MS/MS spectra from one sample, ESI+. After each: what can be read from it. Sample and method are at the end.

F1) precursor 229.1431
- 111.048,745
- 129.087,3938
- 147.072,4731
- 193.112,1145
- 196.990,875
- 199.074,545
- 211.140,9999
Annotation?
Tentative composition C12H21O4+. This scan alone may not settle the call. Much of the strong signal is not assigned to this ion. RT = 15.8 min

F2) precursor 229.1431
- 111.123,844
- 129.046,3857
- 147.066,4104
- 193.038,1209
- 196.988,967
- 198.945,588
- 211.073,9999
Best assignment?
The ion is C12H21O4+. This scan alone may not settle the call. Much of the strong signal is not assigned to this ion. RT = 15.9 min

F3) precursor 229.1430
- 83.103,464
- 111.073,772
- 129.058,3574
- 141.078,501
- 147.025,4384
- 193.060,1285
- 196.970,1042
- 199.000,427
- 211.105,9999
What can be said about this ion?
Tentative composition C12H21O4+. This scan alone may not settle the call. Much of the strong signal is not assigned to this ion. RT = 15.9 min

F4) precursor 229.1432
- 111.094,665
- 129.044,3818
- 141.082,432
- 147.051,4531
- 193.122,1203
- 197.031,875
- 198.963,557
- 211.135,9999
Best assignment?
Tentative composition C12H21O4+. This scan alone may not settle the call. RT = 15.9 min

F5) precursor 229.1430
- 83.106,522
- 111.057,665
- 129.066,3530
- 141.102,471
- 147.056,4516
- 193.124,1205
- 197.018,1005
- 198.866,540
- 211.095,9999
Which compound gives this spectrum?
Tentative composition C12H21O4+. This scan alone may not settle the call. Much of the strong signal is not assigned to this ion. RT = 16.0 min

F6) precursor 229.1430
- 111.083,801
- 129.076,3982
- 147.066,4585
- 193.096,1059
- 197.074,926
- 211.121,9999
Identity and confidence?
Tentative composition C12H21O4+. This scan alone may not settle the call. Much of the strong signal is not assigned to this ion. RT = 15.9 min

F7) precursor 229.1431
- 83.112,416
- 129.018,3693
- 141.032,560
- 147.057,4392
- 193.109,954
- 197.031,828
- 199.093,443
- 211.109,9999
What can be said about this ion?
Tentative composition C12H21O4+. This scan alone may not settle the call. Much of the strong signal is not assigned to this ion. RT = 15.9 min

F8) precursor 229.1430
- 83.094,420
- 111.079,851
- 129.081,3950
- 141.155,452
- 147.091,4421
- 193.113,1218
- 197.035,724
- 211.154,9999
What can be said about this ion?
Tentative composition C12H21O4+. This scan alone may not settle the call. Much of the strong signal is not assigned to this ion. RT = 15.9 min

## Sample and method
Sample origin: Homo sapiens
Acquired on: LTQ Orbitrap Velos (Thermo Scientific)
Material: maternal plasma
Title: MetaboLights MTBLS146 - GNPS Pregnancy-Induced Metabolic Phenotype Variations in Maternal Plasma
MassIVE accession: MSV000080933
